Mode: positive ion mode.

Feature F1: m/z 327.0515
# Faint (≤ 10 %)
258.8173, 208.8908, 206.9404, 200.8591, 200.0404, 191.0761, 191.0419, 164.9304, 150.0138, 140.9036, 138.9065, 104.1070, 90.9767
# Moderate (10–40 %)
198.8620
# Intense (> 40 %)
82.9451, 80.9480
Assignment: Likely inorganic or metal-containing ion. Estimated probability 0.80. Retention 0.3 min.

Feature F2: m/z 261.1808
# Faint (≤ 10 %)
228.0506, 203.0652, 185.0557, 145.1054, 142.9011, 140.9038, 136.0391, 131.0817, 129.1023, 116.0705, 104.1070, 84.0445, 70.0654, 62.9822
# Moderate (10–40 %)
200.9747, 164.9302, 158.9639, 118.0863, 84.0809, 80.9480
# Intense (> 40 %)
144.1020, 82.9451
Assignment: Low-mass fragments fit 144.1020 C7H14NO2+, 131.0817 C5H11N2O2+, 118.0863 C5H12NO2+, 84.0809 C5H10N+. Retention 0.4 min.

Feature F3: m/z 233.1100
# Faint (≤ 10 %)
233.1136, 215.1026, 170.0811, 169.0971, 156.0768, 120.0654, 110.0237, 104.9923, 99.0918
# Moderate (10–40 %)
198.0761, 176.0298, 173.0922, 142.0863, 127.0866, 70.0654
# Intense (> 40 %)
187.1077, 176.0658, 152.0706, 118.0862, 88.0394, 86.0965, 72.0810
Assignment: Low-mass fragments fit 156.0768 C6H10N3O2+, 120.0654 C4H10NO3+, 118.0862 C5H12NO2+, 72.0810 C4H10N+, 70.0654 C4H8N+. Retention 0.5 min.

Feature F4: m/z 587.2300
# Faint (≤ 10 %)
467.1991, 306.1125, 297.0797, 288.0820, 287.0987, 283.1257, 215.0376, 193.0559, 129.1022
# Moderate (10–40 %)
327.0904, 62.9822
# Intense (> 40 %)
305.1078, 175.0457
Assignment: No confident match or formula. Retention 0.6 min.

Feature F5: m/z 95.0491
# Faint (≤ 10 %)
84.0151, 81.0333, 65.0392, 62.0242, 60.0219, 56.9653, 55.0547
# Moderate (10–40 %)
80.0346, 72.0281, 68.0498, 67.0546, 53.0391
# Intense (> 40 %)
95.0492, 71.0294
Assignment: Best ion formula, uncertain: C6H7O+. May be an in-source fragment. Retention 0.6 min.

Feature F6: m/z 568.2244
# Faint (≤ 10 %)
454.2006, 421.1687, 378.1649, 352.1485 [C14H23N3NaO6+], 278.1499 [C14H20N3O3+], 247.1059 [C11H16N2NaO3+], 237.1197 [C7H17N4O5+], 207.0735 [C8H12N2NaO3+], 170.0428, 138.0533 [C5H9NNaO2+], 136.0761 [C8H10NO+], 70.0653 [C4H8N+]
# Moderate (10–40 %)
354.1271, 306.1417, 225.0846 [C8H14N2NaO4+], 219.1107 [C10H16N2NaO2+], 210.0504 [C8H8N3O4+], 128.0320 [C3H7NNaO3+]
# Intense (> 40 %)
568.2225 [C22H35N5NaO11+ precursor], 453.1946 [C18H30N4NaO8+], 439.1786 [C17H28N4NaO8+], 324.1527
Assignment: Likely formula C22H35N5O11 ([M+Na]+, ion C22H35N5NaO11+). Class: Polypeptides. Estimated probability 0.88. Retention 0.7 min.
Candidates for C22H35N5O11 [M+Na]+, with the chance of each: CC(C)C(NC(=O)C(N)CC(=O)O)C(=O)N1CCCC1C(=O)NC(CO)C(=O)NC(CCC(=O)O)C(=O)O (in silico) (12%) | something else (88%)

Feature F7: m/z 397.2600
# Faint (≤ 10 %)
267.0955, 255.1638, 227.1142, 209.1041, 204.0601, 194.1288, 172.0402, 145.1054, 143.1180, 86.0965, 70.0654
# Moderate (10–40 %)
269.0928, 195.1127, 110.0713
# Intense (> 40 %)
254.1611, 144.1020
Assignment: Low-mass fragments fit 144.1020 C7H14NO2+, 110.0713 C5H8N3+. Retention 0.9 min.

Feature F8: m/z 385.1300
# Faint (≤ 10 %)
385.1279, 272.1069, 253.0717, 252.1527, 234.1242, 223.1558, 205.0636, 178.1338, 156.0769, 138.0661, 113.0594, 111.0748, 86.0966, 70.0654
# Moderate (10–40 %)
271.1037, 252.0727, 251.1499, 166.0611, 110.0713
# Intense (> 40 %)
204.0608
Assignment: Low-mass fragments fit 110.0713 C5H8N3+. Formula candidates: C14H21N6O5S+ (score 0.09, explains 94%). Retention 0.9 min.

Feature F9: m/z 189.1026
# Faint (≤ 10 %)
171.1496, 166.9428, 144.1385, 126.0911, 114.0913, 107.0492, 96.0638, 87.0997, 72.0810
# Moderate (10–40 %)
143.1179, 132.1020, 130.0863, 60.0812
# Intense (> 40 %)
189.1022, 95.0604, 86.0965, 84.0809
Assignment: Likely formula C11H12N2O ([M+H]+, ion C11H13N2O+). Retention 0.9 min.

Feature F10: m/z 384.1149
# Faint (≤ 10 %)
253.0933 [C10H13N4O4+ (*c1ncnc2c1ncn2C1OC(CO)C(O)C1O)], 253.0735, 234.1236 [C12H16N3O2+], 234.0621 [C9H8N5O3+], 223.1559, 206.0668, 204.0606 [C6H10N3O5+], 192.0515 [C7H6N5O2+], 188.0567, 178.1341, 162.0773 [C7H8N5+], 156.0770 [C6H10N3O2+], 136.0616 [C5H6N5+ protonated adenine], 113.0596, 86.0965 [C5H12N+], 70.0655 [C4H8N+]
# Moderate (10–40 %)
384.1150 [C14H18N5O8+ precursor], 271.1032 [C10H15N4O5+], 251.1501, 166.0611 [C7H8N3O2+]
# Intense (> 40 %)
252.0726 [C9H10N5O4+ (*n1cnc2c(NC(CC(=O)O)C(=O)O)ncnc21)], 110.0713 [C5H8N3+]
Assignment: Likely S-N6-succinyladenosine, O=C(O)CC(Nc1ncnc2c1ncn2C1OC(CO)C(O)C1O)C(=O)O (C14H17N5O8, [M+H]+). Class: Purine nucleosides. Estimated probability 0.89. Retention 1.0 min.
Candidates for C14H17N5O8 [M+H]+, with the chance of each: S-N6-succinyladenosine, O=C(O)CC(Nc1ncnc2c1ncn2C1OC(CO)C(O)C1O)C(=O)O (89%) | something else (11%)

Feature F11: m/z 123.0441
# Faint (≤ 10 %)
101.0252, 97.0075, 96.0525, 96.0443, 88.0232, 82.0137, 81.0699, 80.0496, 79.0543 [C6H7+], 70.0128, 56.9653, 53.0391 [C4H5+]
# Moderate (10–40 %)
118.0348, 106.0731, 100.0243, 79.0180 [C5H3O+], 67.0545 [C5H7+]
# Intense (> 40 %)
123.0440 [C7H7O2+ precursor], 105.0699, 95.0491 [C6H7O+]
Assignment: Best ion formula, uncertain: C7H7O2+. Estimated probability 0.77. Retention 1.0 min.

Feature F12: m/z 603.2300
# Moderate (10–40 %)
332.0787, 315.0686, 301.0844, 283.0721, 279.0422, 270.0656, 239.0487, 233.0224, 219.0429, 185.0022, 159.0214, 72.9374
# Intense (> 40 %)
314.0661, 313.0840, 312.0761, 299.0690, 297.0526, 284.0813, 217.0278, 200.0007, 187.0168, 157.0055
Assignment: No annotation. Retention 1.2 min.

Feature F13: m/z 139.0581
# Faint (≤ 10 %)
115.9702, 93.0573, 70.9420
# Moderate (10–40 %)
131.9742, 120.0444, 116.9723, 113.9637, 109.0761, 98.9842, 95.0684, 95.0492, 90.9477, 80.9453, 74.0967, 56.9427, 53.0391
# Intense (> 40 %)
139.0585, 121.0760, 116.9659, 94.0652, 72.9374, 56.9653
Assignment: Best ion formula, uncertain: C7H8NO2+. What was isolated is the M+1 isotope of that ion. Retention 1.2 min.

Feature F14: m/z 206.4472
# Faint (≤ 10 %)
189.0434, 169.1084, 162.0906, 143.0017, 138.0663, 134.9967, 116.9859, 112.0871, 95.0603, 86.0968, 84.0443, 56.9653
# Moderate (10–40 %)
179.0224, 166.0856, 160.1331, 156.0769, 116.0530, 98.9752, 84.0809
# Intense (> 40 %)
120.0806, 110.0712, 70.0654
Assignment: Unassigned. Retention 1.2 min.

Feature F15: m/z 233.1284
# Faint (≤ 10 %)
216.1213, 187.1227, 186.1150, 176.9382, 173.0810, 121.0758, 114.0551, 110.0709, 100.0758 [C5H10NO+], 86.0318, 84.9597, 84.0809 [C5H10N+], 74.0602 [C3H8NO+], 72.0810 [C4H10N+], 60.0812 [C3H10N+]
# Moderate (10–40 %)
150.0775, 87.0998, 86.0965 [C5H12N+], 70.0654 [C4H8N+]
# Intense (> 40 %)
233.1285 [C13H17N2O2+ precursor], 215.1180 [C13H15N2O+], 85.0285 [C4H5O2+]
Assignment: Best ion formula, uncertain: C13H17N2O2+. This spectrum alone may not be enough to confirm it. Estimated probability 0.84. Retention 1.3 min.

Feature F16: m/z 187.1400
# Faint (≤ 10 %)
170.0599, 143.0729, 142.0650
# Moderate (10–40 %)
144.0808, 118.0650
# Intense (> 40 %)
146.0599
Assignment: Not annotated. Retention 1.4 min.

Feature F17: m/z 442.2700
# Faint (≤ 10 %)
246.1154, 231.1169, 227.1024, 216.1427, 213.1599, 185.0916 [C8H13N2O3+], 169.1334 [C9H17N2O+], 133.0611, 110.0711 [C5H8N3+], 84.0809, 72.0809 [C4H10N+], 71.0687
# Moderate (10–40 %)
245.1132, 215.1393 [C10H19N2O3+], 213.0867 [C9H13N2O4+], 185.1644 [C10H21N2O+], 86.0964 [C5H12N+]
# Intense (> 40 %)
230.1134 [C9H16N3O4+], 70.0654 [C4H8N+]
Assignment: Best ion formula, uncertain: C25H36N3O4+. This spectrum alone may not be enough to confirm it. Estimated probability 0.80. Retention 1.4 min.
Candidates for C25H35N3O4 [M+H]+, with the chance of each: O=C(CCc1ccccc1O)NCCCCNCCCNC(=O)CCc1ccccc1O (in silico) (10%) | something else (90%)

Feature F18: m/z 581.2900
# Faint (≤ 10 %)
537.2644, 466.2253 [C19H33N5NaO7+], 438.2351, 410.2521, 383.1902, 365.1805, 339.1626, 293.1587, 202.9581, 197.1032 [C8H13N4O2+], 179.8501, 173.0928, 116.0708 [C5H10NO2+], 115.0865 [C5H11N2O+], 112.0871 [C5H10N3+]
# Moderate (10–40 %)
484.2379 [C19H35N5NaO8+], 337.1857, 72.0810 [C4H10N+]
# Intense (> 40 %)
581.2912 [C24H42N6NaO9+ precursor], 155.0816 [C7H11N2O2+], 127.0866 [C6H11N2O+], 70.0654 [C4H8N+]
Assignment: Likely formula C24H42N6O9 ([M+Na]+, ion C24H42N6NaO9+). This ion alone may not settle the call. Estimated probability 0.79. Retention 1.5 min.

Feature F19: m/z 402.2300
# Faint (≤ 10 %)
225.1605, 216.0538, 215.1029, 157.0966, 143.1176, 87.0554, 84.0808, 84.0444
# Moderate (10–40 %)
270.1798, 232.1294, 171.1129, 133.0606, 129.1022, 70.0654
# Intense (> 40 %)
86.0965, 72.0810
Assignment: Low-mass fragments fit 171.1129 C8H15N2O2+, 129.1022 C6H13N2O+, 86.0965 C5H12N+, 84.0808 C5H10N+, 72.0810 C4H10N+, 70.0654 C4H8N+. Retention 1.6 min.

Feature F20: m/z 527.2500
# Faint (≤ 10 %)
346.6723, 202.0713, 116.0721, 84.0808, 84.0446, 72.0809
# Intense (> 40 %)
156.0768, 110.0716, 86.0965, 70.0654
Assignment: Low-mass fragments fit 156.0768 C6H10N3O2+, 86.0965 C5H12N+, 84.0808 C5H10N+, 84.0446 C4H6NO+, 70.0654 C4H8N+. Formula candidates: C27H35N4O7+ (score 0.14, explains 90%). Retention 1.6 min.

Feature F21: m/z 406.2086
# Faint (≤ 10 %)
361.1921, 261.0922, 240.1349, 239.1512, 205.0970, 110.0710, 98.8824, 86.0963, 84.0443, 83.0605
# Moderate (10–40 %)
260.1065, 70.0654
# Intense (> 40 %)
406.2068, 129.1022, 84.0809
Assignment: Low-mass fragments fit 129.1022 C6H13N2O+, 110.0710 C5H8N3+, 86.0963 C5H12N+, 84.0809 C5H10N+, 84.0443 C4H6NO+, 83.0605 C4H7N2+, 70.0654 C4H8N+. Formula candidates: C19H28N5O5+ (score 0.35, explains 91%). Retention 1.9 min.

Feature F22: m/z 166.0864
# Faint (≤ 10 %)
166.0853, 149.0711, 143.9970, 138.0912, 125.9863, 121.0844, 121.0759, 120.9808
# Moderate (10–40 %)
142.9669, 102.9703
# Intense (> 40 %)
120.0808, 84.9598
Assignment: Composition C9H12NO2+; not identified further. Some main peaks are unassigned, so the spectrum may be mixed. Retention 2.3 min.

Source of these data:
Organism or sample type: Escherichia coli
Instrument: Q Exactive
Preparation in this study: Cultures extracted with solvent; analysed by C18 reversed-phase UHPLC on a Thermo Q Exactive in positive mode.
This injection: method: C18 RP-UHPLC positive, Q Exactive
Data set: cheese cultures - Jan 2018
